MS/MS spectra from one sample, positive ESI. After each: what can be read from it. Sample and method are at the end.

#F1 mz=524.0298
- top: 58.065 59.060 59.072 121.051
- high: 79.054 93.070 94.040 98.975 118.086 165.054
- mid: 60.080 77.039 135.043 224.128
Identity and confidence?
Fragments with one fitting formula: 121.051 C5H5N4+, 118.086 C5H12NO2+, 93.070 C7H9+, 59.060 C2H7N2+, 58.065 C3H8N+. Formula: undetermined. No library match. RT 179 s.

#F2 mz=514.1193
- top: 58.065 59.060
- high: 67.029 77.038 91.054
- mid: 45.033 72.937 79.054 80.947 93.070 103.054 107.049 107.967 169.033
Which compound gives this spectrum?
Fragments with one fitting formula: 91.054 C7H7+, 77.038 C6H5+, 59.060 C2H7N2+, 58.065 C3H8N+, 45.033 C2H5O+. Commonly read as 91.054 (benzyl or tropylium), though other structures fit. Formula: undetermined. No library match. RT 170 s.

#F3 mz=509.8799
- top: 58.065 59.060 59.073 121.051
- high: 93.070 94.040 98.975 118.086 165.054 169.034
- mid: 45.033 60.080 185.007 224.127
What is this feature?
Fragments with one fitting formula: 121.051 C5H5N4+, 118.086 C5H12NO2+, 94.040 C4H4N3+, 59.060 C2H7N2+, 58.065 C3H8N+. Formula: undetermined. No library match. RT 151 s.

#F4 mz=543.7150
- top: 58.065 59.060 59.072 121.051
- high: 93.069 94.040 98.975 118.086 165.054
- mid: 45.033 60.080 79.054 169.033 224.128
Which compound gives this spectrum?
Fragments with one fitting formula: 121.051 C5H5N4+, 118.086 C5H12NO2+, 93.069 C7H9+, 59.060 C2H7N2+, 58.065 C3H8N+. Formula: undetermined. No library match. RT 167 s.

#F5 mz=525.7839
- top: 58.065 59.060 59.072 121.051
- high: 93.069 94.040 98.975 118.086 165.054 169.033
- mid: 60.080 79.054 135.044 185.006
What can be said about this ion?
Fragments with one fitting formula: 121.051 C5H5N4+, 118.086 C5H12NO2+, 79.054 C6H7+, 59.060 C2H7N2+, 58.065 C3H8N+. Formula: undetermined. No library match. RT 152 s.

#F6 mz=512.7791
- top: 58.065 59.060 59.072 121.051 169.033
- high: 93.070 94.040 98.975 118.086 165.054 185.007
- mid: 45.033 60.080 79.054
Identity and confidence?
Fragments with one fitting formula: 121.051 C5H5N4+, 118.086 C5H12NO2+, 93.070 C7H9+, 59.060 C2H7N2+, 58.065 C3H8N+. Formula: undetermined. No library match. RT 161 s.

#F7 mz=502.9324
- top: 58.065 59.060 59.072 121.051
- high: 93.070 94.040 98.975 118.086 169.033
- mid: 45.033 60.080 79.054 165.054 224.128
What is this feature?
Fragments with one fitting formula: 121.051 C5H5N4+, 118.086 C5H12NO2+, 94.040 C4H4N3+, 59.060 C2H7N2+, 58.065 C3H8N+. Formula: undetermined. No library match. RT 155 s.

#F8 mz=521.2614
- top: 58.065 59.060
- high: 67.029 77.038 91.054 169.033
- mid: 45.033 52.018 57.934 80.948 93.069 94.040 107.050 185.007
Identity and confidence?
Fragments with one fitting formula: 91.054 C7H7+, 77.038 C6H5+, 67.029 C3H3N2+, 59.060 C2H7N2+, 58.065 C3H8N+. Commonly read as 91.054 (benzyl or tropylium), though other structures fit. Formula: undetermined. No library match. RT 166 s.

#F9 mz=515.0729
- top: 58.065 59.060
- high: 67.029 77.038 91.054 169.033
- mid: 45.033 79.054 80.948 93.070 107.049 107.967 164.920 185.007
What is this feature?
Fragments with one fitting formula: 93.070 C7H9+, 91.054 C7H7+, 79.054 C6H7+, 59.060 C2H7N2+, 58.065 C3H8N+. Commonly read as 91.054 (benzyl or tropylium), though other structures fit. Formula: undetermined. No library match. RT 148 s.

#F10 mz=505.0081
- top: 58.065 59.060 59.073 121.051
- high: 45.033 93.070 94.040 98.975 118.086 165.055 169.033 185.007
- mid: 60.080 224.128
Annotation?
Fragments with one fitting formula: 121.051 C5H5N4+, 118.086 C5H12NO2+, 94.040 C4H4N3+, 59.060 C2H7N2+, 58.065 C3H8N+. Formula: undetermined. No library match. RT 164 s.

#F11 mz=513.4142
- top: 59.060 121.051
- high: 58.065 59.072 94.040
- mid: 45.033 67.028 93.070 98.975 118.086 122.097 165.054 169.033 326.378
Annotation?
Fragments with one fitting formula: 121.051 C5H5N4+, 94.040 C4H4N3+, 93.070 C7H9+, 59.060 C2H7N2+, 58.065 C3H8N+. Formula: undetermined. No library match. RT 146 s.

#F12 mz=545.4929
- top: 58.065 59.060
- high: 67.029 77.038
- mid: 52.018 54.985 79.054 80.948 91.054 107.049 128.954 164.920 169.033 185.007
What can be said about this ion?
Fragments with one fitting formula: 107.049 C7H7O+, 91.054 C7H7+, 77.038 C6H5+, 59.060 C2H7N2+, 58.065 C3H8N+. Commonly read as 91.054 (benzyl or tropylium), though other structures fit. Formula: undetermined. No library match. RT 146 s.

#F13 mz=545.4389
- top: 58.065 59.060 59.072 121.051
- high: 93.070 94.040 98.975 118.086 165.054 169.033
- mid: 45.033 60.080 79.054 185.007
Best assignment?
Fragments with one fitting formula: 121.051 C5H5N4+, 118.086 C5H12NO2+, 93.070 C7H9+, 59.060 C2H7N2+, 58.065 C3H8N+. Formula: undetermined. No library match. RT 165 s.

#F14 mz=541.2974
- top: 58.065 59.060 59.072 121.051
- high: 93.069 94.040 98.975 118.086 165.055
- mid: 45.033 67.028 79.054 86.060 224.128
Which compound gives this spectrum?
Fragments with one fitting formula: 121.051 C5H5N4+, 118.086 C5H12NO2+, 94.040 C4H4N3+, 59.060 C2H7N2+, 58.065 C3H8N+. Formula: undetermined. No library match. RT 185 s.

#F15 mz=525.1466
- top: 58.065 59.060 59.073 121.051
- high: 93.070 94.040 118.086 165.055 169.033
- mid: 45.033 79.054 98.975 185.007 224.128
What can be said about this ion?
Fragments with one fitting formula: 121.051 C5H5N4+, 118.086 C5H12NO2+, 93.070 C7H9+, 59.060 C2H7N2+, 58.065 C3H8N+. Formula candidates: C21H25N4O12+, score 0.11. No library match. RT 159 s.

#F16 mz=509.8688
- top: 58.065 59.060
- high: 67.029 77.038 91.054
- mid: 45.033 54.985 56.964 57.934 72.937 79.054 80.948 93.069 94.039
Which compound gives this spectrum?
Fragments with one fitting formula: 91.054 C7H7+, 79.054 C6H7+, 77.038 C6H5+, 59.060 C2H7N2+, 58.065 C3H8N+. Commonly read as 91.054 (benzyl or tropylium), though other structures fit. Formula: undetermined. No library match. RT 178 s.

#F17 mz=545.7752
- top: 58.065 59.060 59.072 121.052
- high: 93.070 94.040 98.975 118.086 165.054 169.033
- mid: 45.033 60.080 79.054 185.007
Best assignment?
Fragments with one fitting formula: 118.086 C5H12NO2+, 94.040 C4H4N3+, 93.070 C7H9+, 59.060 C2H7N2+, 58.065 C3H8N+. Formula: undetermined. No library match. RT 155 s.

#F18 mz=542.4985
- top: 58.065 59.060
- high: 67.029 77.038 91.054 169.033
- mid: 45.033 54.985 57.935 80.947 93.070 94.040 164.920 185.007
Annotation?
Fragments with one fitting formula: 91.054 C7H7+, 77.038 C6H5+, 67.029 C3H3N2+, 59.060 C2H7N2+, 58.065 C3H8N+. Commonly read as 91.054 (benzyl or tropylium), though other structures fit. Formula: undetermined. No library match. RT 152 s.

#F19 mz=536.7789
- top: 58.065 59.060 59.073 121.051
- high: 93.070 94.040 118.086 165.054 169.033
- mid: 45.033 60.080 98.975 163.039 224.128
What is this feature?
Fragments with one fitting formula: 121.051 C5H5N4+, 118.086 C5H12NO2+, 94.040 C4H4N3+, 59.060 C2H7N2+, 58.065 C3H8N+. Formula: undetermined. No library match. RT 152 s.

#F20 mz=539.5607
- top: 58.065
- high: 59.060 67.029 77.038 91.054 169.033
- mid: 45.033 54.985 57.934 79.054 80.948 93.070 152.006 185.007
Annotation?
Fragments with one fitting formula: 91.054 C7H7+, 79.054 C6H7+, 77.038 C6H5+, 59.060 C2H7N2+, 58.065 C3H8N+. Commonly read as 91.054 (benzyl or tropylium), though other structures fit. Formula: undetermined. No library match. RT 162 s.

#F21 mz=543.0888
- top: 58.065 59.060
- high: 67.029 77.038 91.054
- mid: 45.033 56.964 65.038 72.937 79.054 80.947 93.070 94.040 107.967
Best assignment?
Fragments with one fitting formula: 91.054 C7H7+, 79.054 C6H7+, 67.029 C3H3N2+, 59.060 C2H7N2+, 58.065 C3H8N+. Commonly read as 91.054 (benzyl or tropylium), though other structures fit. Formula: undetermined. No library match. RT 174 s.

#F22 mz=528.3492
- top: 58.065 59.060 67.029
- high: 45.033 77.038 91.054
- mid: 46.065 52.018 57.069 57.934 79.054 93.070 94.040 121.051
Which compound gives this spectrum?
Fragments with one fitting formula: 91.054 C7H7+, 77.038 C6H5+, 67.029 C3H3N2+, 59.060 C2H7N2+, 58.065 C3H8N+. Commonly read as 91.054 (benzyl or tropylium), though other structures fit. Formula: undetermined. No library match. RT 183 s.

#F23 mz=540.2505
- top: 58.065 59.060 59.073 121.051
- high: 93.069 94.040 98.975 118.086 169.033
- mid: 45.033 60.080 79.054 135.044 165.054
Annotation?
Fragments with one fitting formula: 121.051 C5H5N4+, 118.086 C5H12NO2+, 94.040 C4H4N3+, 59.060 C2H7N2+, 58.065 C3H8N+. Formula: undetermined. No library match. RT 147 s.

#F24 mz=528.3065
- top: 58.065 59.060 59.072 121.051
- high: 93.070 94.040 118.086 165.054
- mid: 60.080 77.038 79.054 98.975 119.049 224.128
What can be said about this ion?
Fragments with one fitting formula: 121.051 C5H5N4+, 118.086 C5H12NO2+, 93.070 C7H9+, 59.060 C2H7N2+, 58.065 C3H8N+. Formula: undetermined. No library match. RT 186 s.

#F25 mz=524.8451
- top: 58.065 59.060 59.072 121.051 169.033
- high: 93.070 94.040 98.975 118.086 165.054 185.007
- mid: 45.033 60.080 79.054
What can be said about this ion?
Fragments with one fitting formula: 121.051 C5H5N4+, 118.086 C5H12NO2+, 94.040 C4H4N3+, 59.060 C2H7N2+, 58.065 C3H8N+. Formula: undetermined. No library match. RT 162 s.

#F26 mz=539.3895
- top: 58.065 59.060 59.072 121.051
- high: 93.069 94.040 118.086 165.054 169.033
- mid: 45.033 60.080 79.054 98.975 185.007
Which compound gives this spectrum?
Fragments with one fitting formula: 121.051 C5H5N4+, 118.086 C5H12NO2+, 94.040 C4H4N3+, 59.060 C2H7N2+, 58.065 C3H8N+. Formula: undetermined. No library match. RT 157 s.

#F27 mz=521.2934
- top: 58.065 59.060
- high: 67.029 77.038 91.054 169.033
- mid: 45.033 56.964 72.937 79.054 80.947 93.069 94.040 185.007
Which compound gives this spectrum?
Fragments with one fitting formula: 94.040 C4H4N3+, 91.054 C7H7+, 77.038 C6H5+, 59.060 C2H7N2+, 58.065 C3H8N+. Commonly read as 91.054 (benzyl or tropylium), though other structures fit. Formula: undetermined. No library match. RT 155 s.

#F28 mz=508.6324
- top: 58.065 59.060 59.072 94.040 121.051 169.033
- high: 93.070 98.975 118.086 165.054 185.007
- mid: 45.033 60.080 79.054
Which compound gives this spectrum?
Fragments with one fitting formula: 121.051 C5H5N4+, 94.040 C4H4N3+, 93.070 C7H9+, 59.060 C2H7N2+, 58.065 C3H8N+. Formula: undetermined. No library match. RT 163 s.

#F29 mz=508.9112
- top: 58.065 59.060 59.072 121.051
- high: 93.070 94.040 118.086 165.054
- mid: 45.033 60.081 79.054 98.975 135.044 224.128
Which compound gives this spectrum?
Fragments with one fitting formula: 121.051 C5H5N4+, 118.086 C5H12NO2+, 93.070 C7H9+, 59.060 C2H7N2+, 58.065 C3H8N+. Formula: undetermined. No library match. RT 174 s.

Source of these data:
Source given for the study: Water
Method: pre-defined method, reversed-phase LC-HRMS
Material: river water passive sampler extract
